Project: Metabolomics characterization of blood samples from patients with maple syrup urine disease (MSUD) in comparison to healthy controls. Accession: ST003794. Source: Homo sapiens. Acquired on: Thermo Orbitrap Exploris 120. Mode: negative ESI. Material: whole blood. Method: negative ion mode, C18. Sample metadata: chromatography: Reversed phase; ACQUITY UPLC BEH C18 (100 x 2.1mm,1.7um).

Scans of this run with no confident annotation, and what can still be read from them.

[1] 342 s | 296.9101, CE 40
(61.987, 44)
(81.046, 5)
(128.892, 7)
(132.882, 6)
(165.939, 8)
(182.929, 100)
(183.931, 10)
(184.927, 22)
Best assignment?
Likely inorganic or metal-containing ion.

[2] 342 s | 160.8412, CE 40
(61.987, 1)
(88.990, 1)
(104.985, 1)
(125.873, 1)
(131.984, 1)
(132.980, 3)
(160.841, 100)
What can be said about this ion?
Likely inorganic or metal-containing ion.

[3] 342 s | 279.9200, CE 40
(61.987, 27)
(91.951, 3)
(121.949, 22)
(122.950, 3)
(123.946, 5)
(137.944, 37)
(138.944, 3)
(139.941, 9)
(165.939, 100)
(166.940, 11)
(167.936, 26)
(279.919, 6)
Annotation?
Likely inorganic or metal-containing ion.

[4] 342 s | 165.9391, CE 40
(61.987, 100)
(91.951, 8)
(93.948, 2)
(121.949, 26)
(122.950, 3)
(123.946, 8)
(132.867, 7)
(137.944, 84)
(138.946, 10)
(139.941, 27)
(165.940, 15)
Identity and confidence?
Likely inorganic or metal-containing ion.

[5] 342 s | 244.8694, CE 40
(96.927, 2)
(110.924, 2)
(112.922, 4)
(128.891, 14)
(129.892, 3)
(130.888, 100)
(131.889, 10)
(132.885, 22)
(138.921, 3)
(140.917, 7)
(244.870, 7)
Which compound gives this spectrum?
Likely inorganic or metal-containing ion.

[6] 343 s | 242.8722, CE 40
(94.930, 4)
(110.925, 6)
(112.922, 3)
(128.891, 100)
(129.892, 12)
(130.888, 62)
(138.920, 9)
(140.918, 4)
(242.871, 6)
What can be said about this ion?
Likely inorganic or metal-containing ion.

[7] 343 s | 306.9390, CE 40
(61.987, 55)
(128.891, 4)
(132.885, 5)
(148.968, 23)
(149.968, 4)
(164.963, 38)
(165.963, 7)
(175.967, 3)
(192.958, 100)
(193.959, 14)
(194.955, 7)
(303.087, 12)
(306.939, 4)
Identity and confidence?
Likely inorganic or metal-containing ion.

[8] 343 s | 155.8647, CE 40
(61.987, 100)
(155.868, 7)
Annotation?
Likely inorganic or metal-containing ion. A better scan would help confirm this. The spectrum may be mixed.

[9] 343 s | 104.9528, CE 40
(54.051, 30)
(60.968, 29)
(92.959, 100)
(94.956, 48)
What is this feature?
Likely inorganic or metal-containing ion.

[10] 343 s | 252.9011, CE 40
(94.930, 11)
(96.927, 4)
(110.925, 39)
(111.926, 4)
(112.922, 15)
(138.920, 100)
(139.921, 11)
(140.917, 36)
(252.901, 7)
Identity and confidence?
Likely inorganic or metal-containing ion.

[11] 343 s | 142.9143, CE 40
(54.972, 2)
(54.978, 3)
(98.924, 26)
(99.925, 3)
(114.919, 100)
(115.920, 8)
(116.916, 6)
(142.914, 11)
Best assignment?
Likely inorganic or metal-containing ion.

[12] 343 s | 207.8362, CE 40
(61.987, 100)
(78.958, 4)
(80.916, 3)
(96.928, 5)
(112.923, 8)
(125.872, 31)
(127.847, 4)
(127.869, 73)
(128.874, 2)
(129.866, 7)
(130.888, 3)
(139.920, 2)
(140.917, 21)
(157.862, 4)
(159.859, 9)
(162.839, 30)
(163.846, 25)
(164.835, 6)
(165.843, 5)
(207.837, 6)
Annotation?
Likely inorganic or metal-containing ion.

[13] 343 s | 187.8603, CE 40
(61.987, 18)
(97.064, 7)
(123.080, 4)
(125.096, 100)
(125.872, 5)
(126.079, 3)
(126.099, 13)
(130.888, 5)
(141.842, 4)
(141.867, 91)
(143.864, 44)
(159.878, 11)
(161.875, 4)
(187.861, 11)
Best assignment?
Likely inorganic or metal-containing ion. The spectrum may be mixed.

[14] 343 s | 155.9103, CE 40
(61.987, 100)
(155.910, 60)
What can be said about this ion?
Likely inorganic or metal-containing ion. A better scan would help confirm this.

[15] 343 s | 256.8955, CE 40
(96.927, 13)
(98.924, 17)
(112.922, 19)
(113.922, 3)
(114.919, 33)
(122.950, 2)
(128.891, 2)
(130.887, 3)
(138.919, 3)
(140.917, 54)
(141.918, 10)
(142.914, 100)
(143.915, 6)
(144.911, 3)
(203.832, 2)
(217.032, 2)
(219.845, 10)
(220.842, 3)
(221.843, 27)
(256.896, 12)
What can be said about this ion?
Likely inorganic or metal-containing ion.

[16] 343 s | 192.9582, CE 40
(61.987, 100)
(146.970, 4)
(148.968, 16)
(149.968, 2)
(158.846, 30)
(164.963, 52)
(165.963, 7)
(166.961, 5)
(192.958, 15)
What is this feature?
Likely inorganic or metal-containing ion.
